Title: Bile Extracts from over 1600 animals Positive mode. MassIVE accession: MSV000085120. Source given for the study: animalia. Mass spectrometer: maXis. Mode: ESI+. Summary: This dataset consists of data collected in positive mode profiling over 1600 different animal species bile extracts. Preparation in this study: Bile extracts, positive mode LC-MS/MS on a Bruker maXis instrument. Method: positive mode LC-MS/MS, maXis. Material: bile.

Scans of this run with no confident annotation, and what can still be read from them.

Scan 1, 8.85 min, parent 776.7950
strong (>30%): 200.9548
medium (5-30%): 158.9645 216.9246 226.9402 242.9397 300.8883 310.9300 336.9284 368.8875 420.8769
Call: Composition C50H102N3O2+; not identified further. Another ion of the same compound would help confirm this. Much of the strong signal is not assigned to this ion.

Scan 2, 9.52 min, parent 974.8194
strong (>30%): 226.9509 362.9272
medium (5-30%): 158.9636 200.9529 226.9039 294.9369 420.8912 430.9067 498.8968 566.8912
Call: Best ion formula, uncertain: C63H108NO6+. A better scan would help confirm this. Much of the strong signal is not assigned to this ion.

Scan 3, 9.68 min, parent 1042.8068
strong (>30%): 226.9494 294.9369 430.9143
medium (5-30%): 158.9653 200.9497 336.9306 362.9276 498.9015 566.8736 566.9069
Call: Probably not a sample metabolite as such: salt cluster ion, C15H13O28F3Na15+. (p = 0.70)

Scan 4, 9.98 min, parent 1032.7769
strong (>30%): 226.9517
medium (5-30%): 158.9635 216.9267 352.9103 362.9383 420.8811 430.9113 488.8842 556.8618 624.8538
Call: Probably not a sample metabolite as such: salt cluster ion, C14O14ClF21Na9+. A better scan would help confirm this. (p = 0.73)

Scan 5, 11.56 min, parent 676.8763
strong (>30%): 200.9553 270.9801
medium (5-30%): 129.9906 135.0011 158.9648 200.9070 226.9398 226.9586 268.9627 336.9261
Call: Reads as inorganic or metal-containing ion. (p = 0.80)

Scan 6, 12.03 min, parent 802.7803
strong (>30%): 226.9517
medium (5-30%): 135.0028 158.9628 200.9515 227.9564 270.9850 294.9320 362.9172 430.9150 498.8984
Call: Probably not a sample metabolite as such: salt cluster ion, C9H13O20Cl2Na11K+. (p = 0.68)
